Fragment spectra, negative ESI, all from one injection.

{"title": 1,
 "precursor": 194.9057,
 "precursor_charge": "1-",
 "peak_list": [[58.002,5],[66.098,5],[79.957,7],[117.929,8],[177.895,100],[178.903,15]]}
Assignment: Likely inorganic or metal-containing ion. Estimated probability 0.80. Eluted at 1553 s. Energy setting: 40.

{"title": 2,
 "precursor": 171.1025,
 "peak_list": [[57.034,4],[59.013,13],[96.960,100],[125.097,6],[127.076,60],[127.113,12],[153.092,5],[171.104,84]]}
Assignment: Tentative composition C9H15O3-. The spectrum may be mixed. Eluted at 1549 s. Energy setting: 40.

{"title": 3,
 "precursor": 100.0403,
 "peak_list": [[58.030,100,"C2H4NO- (C2H2O lost)"],[75.940,12]]}
Assignment: Ion C4H6NO2-, likely [M-H]- of C4H7NO2; structure open. A better scan would help confirm this. Estimated probability 0.83. Eluted at 1552 s. Energy setting: 40.
Structure candidates for C4H7NO2 [M-H]-, most likely first: Diacetamide, CC(=O)NC(C)=O (0.31) | not listed (0.69)

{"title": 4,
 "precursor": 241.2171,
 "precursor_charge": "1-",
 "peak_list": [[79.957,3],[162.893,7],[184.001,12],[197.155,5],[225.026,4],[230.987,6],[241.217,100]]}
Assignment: Ion C15H29O2-, likely [M-H]- of C15H30O2; structure open. Eluted at 1547 s. Energy setting: 40.

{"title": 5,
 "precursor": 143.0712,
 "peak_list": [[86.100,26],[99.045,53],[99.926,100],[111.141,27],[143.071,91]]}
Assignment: Ion formula C7H11O3-; adduct and structure open. The spectrum may be mixed. Eluted at 1550 s. Energy setting: 40.

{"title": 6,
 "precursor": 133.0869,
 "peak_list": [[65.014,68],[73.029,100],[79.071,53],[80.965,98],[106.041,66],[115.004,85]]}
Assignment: Tentative composition C6H13O3-. The spectrum may be mixed. Eluted at 1546 s. Energy setting: 40.

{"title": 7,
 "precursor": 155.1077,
 "peak_list": [[57.034,8,"C3H5O- (C6H10O lost)"],[80.026,9,"C5H4O-•"],[83.050,14,"C5H7O- (C4H8O lost)"],[84.022,21],[99.081,15,"C6H11O- (C3H4O lost)"],[104.932,8],[111.081,17,"C7H11O- (C2H4O lost)"],[113.061,12,"C6H9O2- (C3H6 lost)"],[115.921,26],[137.061,16],[137.097,25,"C9H13O- (H2O lost)"],[155.108,100,"precursor"]]}
Assignment: Ion C9H15O2-, likely [M-H]- of C9H16O2; structure open. Estimated probability 0.97. The spectrum may be mixed. Eluted at 1552 s. Energy setting: 40.
Structure candidates for C9H16O2 [M-H]-, most likely first: 4-Hydroxynonenal, CCCCCC(O)C=CC=O (0.26) | not listed (0.74)

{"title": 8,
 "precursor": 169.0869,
 "peak_list": [[57.034,4],[66.035,4],[71.014,4],[81.953,5],[106.066,3],[110.863,3],[125.097,100,"C8H13O- (CO2 lost)"]]}
Assignment: Ion C9H13O3-, likely [M-H]- of C9H14O3; structure open. A better scan would help confirm this. Estimated probability 0.90. The spectrum may be mixed. Eluted at 1546 s. Energy setting: 40.
Structure candidates for C9H14O3 [M-H]-, most likely first: CC(=O)C1CC(C(=O)O)C1(C)C (0.13) | 2,2-dimethyl-4-oxocyclohexane-1-carboxylic acid, CC1(C)CC(=O)CCC1C(=O)O (0.07) | 3,3-dimethyl-4-oxocyclohexane-1-carboxylic acid, CC1(C)CC(C(=O)O)CCC1=O (0.04) | 2,2-dimethyl-5-oxocyclohexane-1-carboxylic acid, CC1(C)CCC(=O)CC1C(=O)O (0.04) | 1-methyl-2-oxabicyclo[2.2.2]octane-3-carboxylic acid, CC12CCC(CC1)C(C(=O)O)O2 (0.03) | not listed (0.69)

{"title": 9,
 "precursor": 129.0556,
 "peak_list": [[58.994,73],[59.014,43,"C2H3O2- (C4H6O lost)"],[68.014,28],[68.996,62],[85.029,100,"C4H5O2- (C2H4O lost)"],[85.066,77,"C5H9O- (CO2 lost)"],[111.045,31,"C6H7O2- (H2O lost)"],[115.116,32],[129.056,76,"precursor"]]}
Assignment: Tentative composition C6H9O3-. Estimated probability 0.77. The spectrum may be mixed. Eluted at 1550 s. Energy setting: 40.

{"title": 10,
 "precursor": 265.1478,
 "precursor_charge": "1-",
 "peak_list": [[96.960,100,"HO4S-"],[120.935,2],[179.054,3],[232.032,3],[232.055,3],[265.147,92,"precursor"]]}
Assignment: Ion C12H25O4S-, likely [M-H]- of C12H26O4S; structure open. Class: Organic sulfuric acids and derivatives. Estimated probability 0.89. Eluted at 1550 s. Energy setting: 40.
Structure candidates for C12H26O4S [M-H]-, most likely first: Dodecyl sulfate, CCCCCCCCCCCCOS(=O)(=O)O (0.30) | dodecan-5-yl hydrogen sulfate, CCCCCCCC(CCCC)OS(=O)(=O)O (0.04) | 2-butyloctyl hydrogen sulfate, CCCCCCC(CCCC)COS(=O)(=O)O (0.03) | dodecan-4-yl hydrogen sulfate, CCCCCCCCC(CCC)OS(=O)(=O)O (0.03) | not listed (0.60)

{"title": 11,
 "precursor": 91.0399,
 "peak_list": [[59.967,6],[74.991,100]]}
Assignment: Ion C3H7O3-, likely [M-H]- of C3H8O3; structure open. Some main peaks are unassigned, so the spectrum may be mixed. The spectrum may be mixed. Eluted at 1548 s. Energy setting: 40.

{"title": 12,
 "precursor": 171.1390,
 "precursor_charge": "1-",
 "peak_list": [[59.014,2,"C2H3O2-"],[69.022,1],[71.050,1,"C4H7O-"],[96.960,11],[97.064,1],[127.076,8,"C7H11O2- (C3H8 lost)"],[127.113,2,"C8H15O- (C2H4O lost)"],[171.139,100,"precursor"]]}
Assignment: Ion C10H19O2-, likely [M-H]- of C10H20O2; structure open. Estimated probability 0.99. Eluted at 1547 s. Energy setting: 40.

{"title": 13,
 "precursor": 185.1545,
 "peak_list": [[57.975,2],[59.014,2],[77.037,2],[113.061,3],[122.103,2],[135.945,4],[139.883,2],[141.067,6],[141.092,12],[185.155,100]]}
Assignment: Ion C11H21O2-, likely [M-H]- of C11H22O2; structure open. Eluted at 1551 s. Energy setting: 40.

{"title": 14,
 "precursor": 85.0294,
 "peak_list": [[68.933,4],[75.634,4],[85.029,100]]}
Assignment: Ion formula C4H5O2-; adduct and structure open. A better scan would help confirm this. Eluted at 1549 s. Energy setting: 40.

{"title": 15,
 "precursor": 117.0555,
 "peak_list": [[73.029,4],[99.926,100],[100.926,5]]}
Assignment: Ion formula C5H9O3-; adduct and structure open. This ion alone may not settle the call. The spectrum may be mixed. Eluted at 1550 s. Energy setting: 40.

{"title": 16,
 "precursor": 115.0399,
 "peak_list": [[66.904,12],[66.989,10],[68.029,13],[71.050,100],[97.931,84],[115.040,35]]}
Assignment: Ion C5H7O3-, likely [M-H]- of C5H8O3; structure open. The spectrum may be mixed. Eluted at 1551 s. Energy setting: 40.

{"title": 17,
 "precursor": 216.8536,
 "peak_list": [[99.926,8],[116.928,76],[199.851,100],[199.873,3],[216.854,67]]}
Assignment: Likely inorganic or metal-containing ion. Estimated probability 0.80. Eluted at 1548 s. Energy setting: 40.

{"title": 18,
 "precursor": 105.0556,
 "peak_list": [[59.014,100,"C2H3O2- (C2H6O lost)"],[61.010,9],[61.029,27,"C2H5O2- (C2H4O lost)"],[64.019,12],[76.006,9],[78.959,36]]}
Assignment: Tentatively Diethylene glycol, OCCOCCO or a related isomer (C4H10O3, [M-H]-). Class: Organooxygen compounds. Estimated probability 0.51. Eluted at 1552 s. Energy setting: 40.
Structure candidates for C4H10O3 [M-H]-, most likely first: Diethylene glycol, OCCOCCO (0.46) | not listed (0.54)

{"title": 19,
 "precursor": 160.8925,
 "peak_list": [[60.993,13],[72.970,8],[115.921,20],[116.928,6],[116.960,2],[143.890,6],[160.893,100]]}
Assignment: Likely inorganic or metal-containing ion. Estimated probability 0.80. The spectrum may be mixed. Eluted at 1552 s. Energy setting: 40.

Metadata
Acquired on: Thermo Q Exactive HF-X Orbitrap
Run type: pooled QC
Method: data-dependent MS/MS, negative mode
Sample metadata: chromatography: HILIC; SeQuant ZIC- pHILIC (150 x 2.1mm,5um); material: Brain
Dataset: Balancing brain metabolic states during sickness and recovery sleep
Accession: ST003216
